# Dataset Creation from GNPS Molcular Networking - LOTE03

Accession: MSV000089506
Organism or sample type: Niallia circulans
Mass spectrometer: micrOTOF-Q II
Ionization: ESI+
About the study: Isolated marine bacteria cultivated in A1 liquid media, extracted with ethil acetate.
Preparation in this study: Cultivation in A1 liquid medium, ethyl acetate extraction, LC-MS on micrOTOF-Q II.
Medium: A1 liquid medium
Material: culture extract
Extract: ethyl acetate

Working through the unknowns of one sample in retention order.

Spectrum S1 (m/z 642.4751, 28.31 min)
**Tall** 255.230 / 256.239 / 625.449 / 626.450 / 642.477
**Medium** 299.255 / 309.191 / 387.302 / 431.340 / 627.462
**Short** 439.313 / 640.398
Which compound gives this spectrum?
Best ion formula, uncertain: C32H68NO11+. This scan alone may not settle the call. Estimated probability 0.73.
Fragment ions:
255.230: C16H31O2+
309.191: C14H29O7+
625.449: C32H65O11+ (NH3 lost)
642.477: C32H68NO11+ precursor

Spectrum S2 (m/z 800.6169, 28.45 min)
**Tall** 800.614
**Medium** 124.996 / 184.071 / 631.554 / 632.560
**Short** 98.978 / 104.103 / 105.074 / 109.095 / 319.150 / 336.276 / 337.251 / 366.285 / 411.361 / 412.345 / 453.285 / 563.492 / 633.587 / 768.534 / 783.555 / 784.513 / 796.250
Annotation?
Best ion formula, uncertain: C45H87NO8P+.

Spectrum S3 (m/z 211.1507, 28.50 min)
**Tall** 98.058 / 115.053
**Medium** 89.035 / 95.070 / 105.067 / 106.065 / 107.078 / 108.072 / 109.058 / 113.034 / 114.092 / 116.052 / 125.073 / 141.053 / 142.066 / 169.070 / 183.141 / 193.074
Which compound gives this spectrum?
No confident formula. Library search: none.

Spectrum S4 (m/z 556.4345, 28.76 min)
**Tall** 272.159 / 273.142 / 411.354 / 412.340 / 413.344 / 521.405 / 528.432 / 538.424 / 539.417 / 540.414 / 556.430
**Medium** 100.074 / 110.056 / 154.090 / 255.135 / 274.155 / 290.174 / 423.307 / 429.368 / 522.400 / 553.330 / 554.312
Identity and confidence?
Precursor loses H2O to 538.424. No confident formula. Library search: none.

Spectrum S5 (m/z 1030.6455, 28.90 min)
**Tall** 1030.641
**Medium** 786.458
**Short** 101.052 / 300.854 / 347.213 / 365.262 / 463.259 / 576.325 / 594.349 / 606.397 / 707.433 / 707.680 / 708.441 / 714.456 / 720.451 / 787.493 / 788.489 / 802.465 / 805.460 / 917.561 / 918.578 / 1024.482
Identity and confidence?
Best ion formula, uncertain: C51H89N7NaO13+. Estimated probability 0.65.
Structure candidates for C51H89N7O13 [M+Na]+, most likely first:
Surfactin A, CC(C)CCCCCCCC1CC(=O)NC(CCC(=O)O)C(=O)NC(CC(C)C)C(=O)NC(CC(C)C)C(=O)NC(C(C)C)C(=O)NC(CC(=O)O)C(=O)NC(CC(C)C)C(=O)NC(CC(C)C)C(=O)O1: 0.14
CCC(C)CCCCCCC1CC(=O)NC(CCC(=O)O)C(=O)NC(CC(C)C)C(=O)NC(CC(C)C)C(=O)NC(C(C)C)C(=O)NC(CC(=O)O)C(=O)NC(CC(C)C)C(=O)NC(CC(C)C)C(=O)O1: 0.03
none of these: 0.83

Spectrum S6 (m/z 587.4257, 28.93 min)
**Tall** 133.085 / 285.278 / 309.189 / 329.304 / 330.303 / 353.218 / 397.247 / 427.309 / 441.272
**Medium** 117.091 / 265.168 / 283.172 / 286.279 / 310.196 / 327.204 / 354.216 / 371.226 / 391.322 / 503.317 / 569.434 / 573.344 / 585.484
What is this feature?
Tentative formulas, best first: C31H59N2O8+ (score 0.10, explains 80%). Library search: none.

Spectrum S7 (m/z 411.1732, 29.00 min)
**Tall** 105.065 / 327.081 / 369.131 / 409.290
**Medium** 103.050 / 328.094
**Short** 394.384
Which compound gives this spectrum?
Small ions: 105.065 C3H9N2O2+, 103.050 C3H7N2O2+. No confident formula. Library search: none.

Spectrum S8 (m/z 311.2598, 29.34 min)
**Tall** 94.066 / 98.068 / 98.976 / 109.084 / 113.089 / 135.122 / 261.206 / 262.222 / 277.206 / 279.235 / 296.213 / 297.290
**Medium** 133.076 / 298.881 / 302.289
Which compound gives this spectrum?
Precursor loses CH4O to 279.235. Small ions: 94.066 C6H8N+. No confident formula. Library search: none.

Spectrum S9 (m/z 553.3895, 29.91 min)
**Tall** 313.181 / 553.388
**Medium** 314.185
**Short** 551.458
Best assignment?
Best ion formula, uncertain: C30H58NaO5S+. Estimated probability 0.71.
Structure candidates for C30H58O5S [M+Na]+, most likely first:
Didodecyl 3,3'-sulphinylbispropionate, CCCCCCCCCCCCOC(=O)CC[S+]([O-])CCC(=O)OCCCCCCCCCCCC: 0.37
none of these: 0.63
Fragment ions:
313.181: C15H30NaO3S+
553.388: C30H58NaO5S+ precursor

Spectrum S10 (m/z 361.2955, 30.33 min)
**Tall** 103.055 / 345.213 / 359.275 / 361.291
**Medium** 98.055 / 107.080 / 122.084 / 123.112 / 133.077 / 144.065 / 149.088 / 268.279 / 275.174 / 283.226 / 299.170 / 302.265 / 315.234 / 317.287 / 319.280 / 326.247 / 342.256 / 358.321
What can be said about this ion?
Small ions: 103.055 C8H7+. No confident formula. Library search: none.

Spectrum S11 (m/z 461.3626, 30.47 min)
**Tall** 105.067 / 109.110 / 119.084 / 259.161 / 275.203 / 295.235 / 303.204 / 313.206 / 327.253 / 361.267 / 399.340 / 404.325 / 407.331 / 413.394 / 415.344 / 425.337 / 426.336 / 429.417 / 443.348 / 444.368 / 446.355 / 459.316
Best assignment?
Best ion formula, uncertain: C29H49O4+. Some main peaks are unassigned, so the spectrum may be mixed.

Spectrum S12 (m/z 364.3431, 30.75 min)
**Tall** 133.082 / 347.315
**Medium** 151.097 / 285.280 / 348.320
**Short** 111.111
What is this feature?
Precursor loses NH3 to 347.315. No confident formula. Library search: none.

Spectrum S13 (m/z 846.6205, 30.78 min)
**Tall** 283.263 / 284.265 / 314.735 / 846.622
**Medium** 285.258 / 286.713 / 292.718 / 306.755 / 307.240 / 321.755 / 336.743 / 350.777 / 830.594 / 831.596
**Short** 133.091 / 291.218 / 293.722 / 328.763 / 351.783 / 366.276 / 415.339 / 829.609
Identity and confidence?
Best ion formula, uncertain: C46H89NO10P+. Estimated probability 0.60.
Fragment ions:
283.263: C18H35O2+
285.258: C21H33+
291.218: C15H31O5+
366.276: C18H41NO4P+
415.339: C31H43+
830.594: C45H85NO10P+ (CH4 lost)
846.622: C46H89NO10P+ precursor

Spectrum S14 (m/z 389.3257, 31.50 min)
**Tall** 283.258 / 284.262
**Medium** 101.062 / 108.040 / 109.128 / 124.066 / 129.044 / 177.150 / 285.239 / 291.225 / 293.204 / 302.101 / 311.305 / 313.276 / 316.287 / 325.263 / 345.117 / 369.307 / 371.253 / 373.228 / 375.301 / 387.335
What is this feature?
Best ion formula, uncertain: C22H45O5+. Some main peaks are unassigned, so the spectrum may be mixed.

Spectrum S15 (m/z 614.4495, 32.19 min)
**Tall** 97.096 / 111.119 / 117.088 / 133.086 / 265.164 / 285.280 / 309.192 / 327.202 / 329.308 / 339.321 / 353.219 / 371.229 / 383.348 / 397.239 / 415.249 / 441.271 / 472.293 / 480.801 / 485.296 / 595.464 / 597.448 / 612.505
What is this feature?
Best ion formula, uncertain: C30H64NO11+.

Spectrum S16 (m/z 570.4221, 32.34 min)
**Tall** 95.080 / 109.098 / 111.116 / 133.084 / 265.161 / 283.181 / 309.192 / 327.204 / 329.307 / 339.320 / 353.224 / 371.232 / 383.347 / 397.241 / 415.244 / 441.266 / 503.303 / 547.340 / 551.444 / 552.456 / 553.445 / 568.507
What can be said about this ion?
Best ion formula, uncertain: C28H60NO10+.

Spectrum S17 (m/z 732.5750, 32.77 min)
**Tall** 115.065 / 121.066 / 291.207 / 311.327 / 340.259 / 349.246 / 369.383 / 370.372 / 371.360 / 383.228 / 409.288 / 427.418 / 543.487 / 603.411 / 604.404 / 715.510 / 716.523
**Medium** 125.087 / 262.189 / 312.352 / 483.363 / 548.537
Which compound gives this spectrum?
Small ions: 121.066 C8H9O+. No confident formula. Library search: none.

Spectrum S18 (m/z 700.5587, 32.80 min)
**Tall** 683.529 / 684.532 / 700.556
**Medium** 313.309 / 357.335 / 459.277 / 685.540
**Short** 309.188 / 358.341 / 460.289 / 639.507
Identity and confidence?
Best ion formula, uncertain: C36H78NO11+. Estimated probability 0.89.
Fragment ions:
309.188: C21H25O2+
313.309: C20H41O2+
357.335: C22H45O3+
639.507: C34H71O10+ (C2H7NO lost)
683.529: C36H75O11+ (NH3 lost)
684.532: C35H74NO11+ (CH4 lost)
700.556: C36H78NO11+ precursor

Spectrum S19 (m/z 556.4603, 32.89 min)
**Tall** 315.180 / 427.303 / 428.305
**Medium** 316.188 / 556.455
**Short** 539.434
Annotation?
Tentative formulas, best first: C32H62NO6+ (score 0.45, explains 67%). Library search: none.

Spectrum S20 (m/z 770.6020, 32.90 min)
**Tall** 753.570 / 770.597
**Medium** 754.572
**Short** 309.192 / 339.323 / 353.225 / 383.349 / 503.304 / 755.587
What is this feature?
Best ion formula, uncertain: C40H84NO12+. Estimated probability 0.73.
Fragment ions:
309.192: C14H29O7+
353.225: C27H29+
503.304: C22H47O12+
753.570: C40H81O12+ (NH3 lost)
770.597: C40H84NO12+ precursor

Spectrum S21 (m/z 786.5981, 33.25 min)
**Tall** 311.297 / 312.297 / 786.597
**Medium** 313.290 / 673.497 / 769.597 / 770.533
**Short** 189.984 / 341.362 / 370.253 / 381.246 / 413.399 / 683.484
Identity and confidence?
Best ion formula, uncertain: C40H84NO13+. This scan alone may not settle the call.

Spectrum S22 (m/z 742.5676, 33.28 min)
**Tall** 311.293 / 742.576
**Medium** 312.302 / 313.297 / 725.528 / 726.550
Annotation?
[M+NH4]+ of C38H76O12; a weak lead is CCCCCCCCCCCCCCCCCC(=O)OCCOCCOCCOCCOCCOCCOCCOCCOCCOCCO or something close to it. Likely class: Fatty Acyls. Estimated probability 0.63.
Structure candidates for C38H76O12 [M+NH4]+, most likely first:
CCCCCCCCCCCCCCCCCC(=O)OCCOCCOCCOCCOCCOCCOCCOCCOCCOCCO: 0.63
none of these: 0.37
Fragment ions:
311.293: C20H39O2+
742.576: C38H80NO12+ precursor
